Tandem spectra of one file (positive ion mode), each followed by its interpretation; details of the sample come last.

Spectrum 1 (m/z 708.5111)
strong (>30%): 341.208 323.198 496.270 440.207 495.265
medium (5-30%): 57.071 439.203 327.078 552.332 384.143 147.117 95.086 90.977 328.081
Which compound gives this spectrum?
By mass alone: 95.086 C7H11+. Retention time: 1379 s.

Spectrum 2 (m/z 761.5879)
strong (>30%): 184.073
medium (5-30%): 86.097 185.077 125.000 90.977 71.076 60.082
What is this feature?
Best ion formula, uncertain: C42H83NO8P+. The selected precursor is its M+1 isotope peak. Estimated probability 0.79. Retention time: 1379 s.

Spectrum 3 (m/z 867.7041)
strong (>30%): 81.071 [C6H9+] 95.086 [C7H11+] 67.055 [C5H7+] 93.070 [C7H9+] 69.071 [C5H9+] 109.102 [C8H13+] 71.086 [C5H11+] 83.086 [C6H11+] 79.055 [C6H7+] 107.086 [C8H11+]
medium (5-30%): 121.101 91.055 [C7H7+] 105.070 [C8H9+] 277.216 [C18H29O2+]
What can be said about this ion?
Best ion formula, uncertain: C53H96NaO7+. Retention time: 1381 s.

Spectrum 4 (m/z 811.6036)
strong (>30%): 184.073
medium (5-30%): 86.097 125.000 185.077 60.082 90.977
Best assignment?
Likely the lipid PC 38:4 (C46H84NO8P, [M+H]+). The selected precursor is its M+1 isotope peak. Estimated probability 0.77. Retention time: 1382 s.

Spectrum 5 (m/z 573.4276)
strong (>30%): 205.084 [C10H14NaO3+]
medium (5-30%): 90.977 164.920 95.086 [C7H11+] 573.428 [precursor] 109.102 [C8H13+] 81.071 [C6H9+] 161.133 [C12H17+] 57.071 [C4H9+] 147.117 232.908 96.923 105.071 [C8H9+] 80.949
Which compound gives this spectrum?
Likely formula C37H58O3 ([M+Na]+, ion C37H58NaO3+). Class: Steroids and steroid derivatives. Estimated probability 0.84. Retention time: 1393 s.

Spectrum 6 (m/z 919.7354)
strong (>30%): 919.735 [precursor] 81.071 [C6H9+] 67.055 [C5H7+] 95.086 [C7H11+] 637.480 639.495 93.070 [C7H9+] 69.071 [C5H9+] 319.225 [C18H32NaO3+]
medium (5-30%): 109.102 [C8H13+] 79.055 [C6H7+] 83.086 [C6H11+] 121.101 107.086 [C8H11+]
What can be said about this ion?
Likely formula C57H100O7 ([M+Na]+, ion C57H100NaO7+). Estimated probability 0.75. Retention time: 1395 s.

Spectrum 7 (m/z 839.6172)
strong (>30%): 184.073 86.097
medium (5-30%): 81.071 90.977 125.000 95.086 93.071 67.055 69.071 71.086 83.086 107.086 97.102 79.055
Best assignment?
By mass alone: 107.086 C8H11+, 97.102 C7H13+, 95.086 C7H11+, 93.071 C7H9+, 86.097 C5H12N+, 83.086 C6H11+, 81.071 C6H9+, 79.055 C6H7+, 71.086 C5H11+, 69.071 C5H9+, 67.055 C5H7+. Retention time: 1397 s.

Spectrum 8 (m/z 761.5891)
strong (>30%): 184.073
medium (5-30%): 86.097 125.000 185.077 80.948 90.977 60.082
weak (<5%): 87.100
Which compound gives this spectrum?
The ion is C42H83NO8P+. Class: Glycerophospholipids. The selected precursor is its M+1 isotope peak. Estimated probability 0.95. Retention time: 1401 s.

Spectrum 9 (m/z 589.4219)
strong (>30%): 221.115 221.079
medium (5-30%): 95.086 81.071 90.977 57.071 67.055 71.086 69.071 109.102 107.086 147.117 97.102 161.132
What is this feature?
By mass alone: 109.102 C8H13+, 107.086 C8H11+, 97.102 C7H13+, 95.086 C7H11+, 81.071 C6H9+, 71.086 C5H11+, 69.071 C5H9+, 67.055 C5H7+. Retention time: 1405 s.

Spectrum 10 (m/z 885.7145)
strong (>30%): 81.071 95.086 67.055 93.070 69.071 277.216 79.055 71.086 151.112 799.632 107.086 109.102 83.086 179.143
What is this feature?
By mass alone: 109.102 C8H13+, 107.086 C8H11+, 95.086 C7H11+, 93.070 C7H9+, 83.086 C6H11+, 81.071 C6H9+, 79.055 C6H7+, 71.086 C5H11+, 69.071 C5H9+, 67.055 C5H7+. Retention time: 1410 s.

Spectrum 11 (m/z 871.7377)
strong (>30%): 95.086 [C7H11+] 81.071 [C6H9+] 67.055 [C5H7+] 69.071 [C5H9+] 93.070 [C7H9+] 83.086 [C6H11+] 71.086 [C5H11+] 109.102 [C8H13+] 277.216 79.055 [C6H7+] 121.101 107.086 [C8H11+]
medium (5-30%): 97.102 [C7H13+] 91.055 [C7H7+]
Which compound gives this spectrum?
Best ion formula, uncertain: C55H99O7+. Retention time: 1414 s.

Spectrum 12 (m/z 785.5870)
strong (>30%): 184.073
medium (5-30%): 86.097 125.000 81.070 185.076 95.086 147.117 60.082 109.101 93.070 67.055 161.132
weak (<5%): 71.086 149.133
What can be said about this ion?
By mass alone: 109.101 C8H13+, 95.086 C7H11+, 93.070 C7H9+, 86.097 C5H12N+, 81.070 C6H9+, 67.055 C5H7+, 60.082 C3H10N+. Retention time: 1415 s.

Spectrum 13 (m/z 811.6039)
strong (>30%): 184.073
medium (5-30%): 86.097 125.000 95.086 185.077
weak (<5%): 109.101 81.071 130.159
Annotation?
Tentatively the lipid PC 38:4 (C46H84NO8P, [M+H]+). The selected precursor is its M+1 isotope peak. Estimated probability 0.58. Retention time: 1420 s.

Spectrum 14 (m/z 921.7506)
strong (>30%): 921.750 [precursor] 639.495 95.086 [C7H11+] 81.071 [C6H9+] 67.055 [C5H7+] 319.224
medium (5-30%): 69.071 [C5H9+] 93.070 [C7H9+] 83.086 [C6H11+] 109.101 [C8H13+] 121.101 79.055 [C6H7+] 97.102 [C7H13+] 135.117
What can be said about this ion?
Best ion formula, uncertain: C57H102NaO7+. Class: Glycerolipids. Estimated probability 0.85. Retention time: 1422 s.

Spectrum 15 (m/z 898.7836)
strong (>30%): 81.071 [C6H9+] 95.086 [C7H11+] 67.055 [C5H7+] 69.071 [C5H9+] 93.070 [C7H9+] 83.086 [C6H11+] 121.101 109.102 [C8H13+] 79.055 [C6H7+] 107.086 [C8H11+] 135.117
medium (5-30%): 97.102 [C7H13+] 90.977 149.133 [C11H17+]
Best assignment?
Likely formula C57H100O6 ([M+NH4]+, ion C57H104NO6+). Class: Glycerolipids. Estimated probability 0.89. Retention time: 1428 s.

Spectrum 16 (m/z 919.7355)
strong (>30%): 919.735 [precursor] 637.480 317.209 95.086 [C7H11+] 343.224 81.071 [C6H9+]
medium (5-30%): 69.071 [C5H9+] 67.055 [C5H7+] 663.496 83.086 [C6H11+] 93.070 [C7H9+] 71.086 [C5H11+] 79.055 [C6H7+] 121.102
Best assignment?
The ion is C57H100NaO7+. Class: Glycerolipids. Estimated probability 0.91. Retention time: 1438 s.

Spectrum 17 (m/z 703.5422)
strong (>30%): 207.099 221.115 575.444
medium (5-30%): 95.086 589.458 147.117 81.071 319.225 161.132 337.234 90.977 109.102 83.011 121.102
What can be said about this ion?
By mass alone: 109.102 C8H13+, 95.086 C7H11+, 81.071 C6H9+. Retention time: 1440 s.

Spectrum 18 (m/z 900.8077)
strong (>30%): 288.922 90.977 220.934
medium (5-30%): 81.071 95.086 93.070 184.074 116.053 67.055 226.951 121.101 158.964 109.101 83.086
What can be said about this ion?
By mass alone: 109.101 C8H13+, 95.086 C7H11+, 93.070 C7H9+, 83.086 C6H11+, 81.071 C6H9+, 67.055 C5H7+. Retention time: 1440 s.

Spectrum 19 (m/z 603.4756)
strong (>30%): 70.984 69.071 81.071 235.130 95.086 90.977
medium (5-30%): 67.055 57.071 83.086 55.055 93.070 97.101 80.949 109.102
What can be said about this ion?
By mass alone: 109.102 C8H13+, 97.101 C7H13+, 95.086 C7H11+, 93.070 C7H9+, 83.086 C6H11+, 81.071 C6H9+, 69.071 C5H9+, 67.055 C5H7+, 55.055 C4H7+. Retention time: 1441 s.

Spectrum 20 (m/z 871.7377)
strong (>30%): 81.071 [C6H9+] 67.055 [C5H7+] 277.216 [C18H29O2+] 95.086 [C7H11+] 69.071 [C5H9+] 151.112 [C10H15O+] 93.070 [C7H9+] 109.102 [C8H13+] 107.086 [C8H11+] 79.055 [C6H7+] 71.086 [C5H11+] 81.034 [C5H5O+] 95.050 [C6H7O+] 133.101
What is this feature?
Likely formula C55H98O7 ([M+H]+, ion C55H99O7+). Class: Glycerolipids. This scan alone may not settle the call. Estimated probability 0.85. Retention time: 1448 s.

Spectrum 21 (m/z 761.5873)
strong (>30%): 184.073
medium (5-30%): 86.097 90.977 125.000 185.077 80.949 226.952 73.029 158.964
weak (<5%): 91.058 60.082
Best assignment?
Likely the lipid PC 34:1 (C42H82NO8P, [M+H]+). The selected precursor is its M+1 isotope peak. Estimated probability 0.85. Retention time: 1448 s.

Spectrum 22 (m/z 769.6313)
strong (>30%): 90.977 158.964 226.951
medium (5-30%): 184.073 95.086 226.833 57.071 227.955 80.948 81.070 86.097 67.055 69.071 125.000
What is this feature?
By mass alone: 95.086 C7H11+, 86.097 C5H12N+, 81.070 C6H9+, 69.071 C5H9+, 67.055 C5H7+, 57.071 C4H9+. Retention time: 1449 s.

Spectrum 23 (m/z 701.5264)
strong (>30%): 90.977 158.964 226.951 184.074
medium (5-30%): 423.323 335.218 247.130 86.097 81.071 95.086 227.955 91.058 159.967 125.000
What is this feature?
By mass alone: 95.086 C7H11+, 86.097 C5H12N+, 81.071 C6H9+. Retention time: 1452 s.

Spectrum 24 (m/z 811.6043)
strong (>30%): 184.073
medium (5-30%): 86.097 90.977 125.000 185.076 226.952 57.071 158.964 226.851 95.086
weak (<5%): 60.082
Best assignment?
By mass alone: 95.086 C7H11+, 86.097 C5H12N+. Retention time: 1461 s.

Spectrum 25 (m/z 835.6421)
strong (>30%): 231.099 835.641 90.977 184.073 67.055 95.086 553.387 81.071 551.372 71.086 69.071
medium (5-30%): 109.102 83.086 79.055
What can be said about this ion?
By mass alone: 109.102 C8H13+, 95.086 C7H11+, 83.086 C6H11+, 81.071 C6H9+, 79.055 C6H7+, 71.086 C5H11+, 69.071 C5H9+, 67.055 C5H7+. Retention time: 1462 s.

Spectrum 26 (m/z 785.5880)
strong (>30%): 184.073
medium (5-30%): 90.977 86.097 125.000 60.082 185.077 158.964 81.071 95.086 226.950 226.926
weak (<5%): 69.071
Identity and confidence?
By mass alone: 95.086 C7H11+, 86.097 C5H12N+, 81.071 C6H9+. Retention time: 1463 s.

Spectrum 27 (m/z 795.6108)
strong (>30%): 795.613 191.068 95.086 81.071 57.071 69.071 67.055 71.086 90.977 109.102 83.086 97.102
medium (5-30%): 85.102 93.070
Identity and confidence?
By mass alone: 109.102 C8H13+, 97.102 C7H13+, 95.086 C7H11+, 93.070 C7H9+, 85.102 C6H13+, 83.086 C6H11+, 81.071 C6H9+, 71.086 C5H11+, 69.071 C5H9+, 67.055 C5H7+. Retention time: 1468 s.

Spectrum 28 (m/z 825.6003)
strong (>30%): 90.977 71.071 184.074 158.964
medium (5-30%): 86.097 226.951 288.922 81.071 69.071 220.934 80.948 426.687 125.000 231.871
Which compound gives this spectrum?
By mass alone: 86.097 C5H12N+, 81.071 C6H9+, 69.071 C5H9+. Retention time: 1471 s.

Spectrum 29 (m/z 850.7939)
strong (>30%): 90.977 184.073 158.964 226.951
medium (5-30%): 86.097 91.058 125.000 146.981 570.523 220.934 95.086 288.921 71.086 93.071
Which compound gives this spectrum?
By mass alone: 95.086 C7H11+, 93.071 C7H9+, 86.097 C5H12N+, 71.086 C5H11+. Retention time: 1472 s.

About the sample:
Organism listed for the study: Homo sapiens
Mass spectrometer: Q Exactive Plus
Title: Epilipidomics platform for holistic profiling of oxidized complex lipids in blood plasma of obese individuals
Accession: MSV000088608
